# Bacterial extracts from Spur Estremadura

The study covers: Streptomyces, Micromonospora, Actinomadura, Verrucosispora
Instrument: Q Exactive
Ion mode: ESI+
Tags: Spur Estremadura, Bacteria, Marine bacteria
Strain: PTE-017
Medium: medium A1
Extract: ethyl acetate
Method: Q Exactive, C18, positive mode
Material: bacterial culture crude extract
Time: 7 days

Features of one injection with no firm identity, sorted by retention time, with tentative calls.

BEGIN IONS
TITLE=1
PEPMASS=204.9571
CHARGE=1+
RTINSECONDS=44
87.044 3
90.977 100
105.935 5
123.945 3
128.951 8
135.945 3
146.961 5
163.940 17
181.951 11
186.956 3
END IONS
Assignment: Reads as inorganic or metal-containing ion. Confidence 0.80.

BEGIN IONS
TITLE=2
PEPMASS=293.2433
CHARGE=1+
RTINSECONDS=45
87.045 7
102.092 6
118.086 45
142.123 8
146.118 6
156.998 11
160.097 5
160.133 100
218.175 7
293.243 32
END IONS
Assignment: [M+H]+ of C14H32N2O4; a weak lead is Edetol, CC(O)CN(CCN(CC(C)O)CC(C)O)CC(C)O or something close to it. Confidence 0.62.
Possible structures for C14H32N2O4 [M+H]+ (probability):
Edetol, CC(O)CN(CCN(CC(C)O)CC(C)O)CC(C)O 0.29
not listed 0.71
Peak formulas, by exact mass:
293.243 C14H33N2O4+ (precursor)
218.175 C11H24NO3+ (loss of C3H9NO)
160.133 C8H18NO2+ (loss of C6H15NO2)
160.097 C7H14NO3+ (loss of C7H19NO)
146.118 C7H16NO2+ (loss of C7H17NO2)
142.123 C8H16NO+ (loss of C6H17NO3)
118.086 C5H12NO2+ (loss of C9H21NO2)
102.092 C5H12NO+ (loss of C9H21NO3)
87.045 C4H7O2+

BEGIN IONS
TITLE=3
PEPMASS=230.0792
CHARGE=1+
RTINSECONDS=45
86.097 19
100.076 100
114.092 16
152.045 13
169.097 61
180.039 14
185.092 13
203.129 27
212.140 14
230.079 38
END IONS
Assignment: Fragments with one fitting formula: 152.045 C6H6N3O2+, 100.076 C5H10NO+, 86.097 C5H12N+. Often a marker: 86.097 (leucine or isoleucine immonium); isomers are possible.
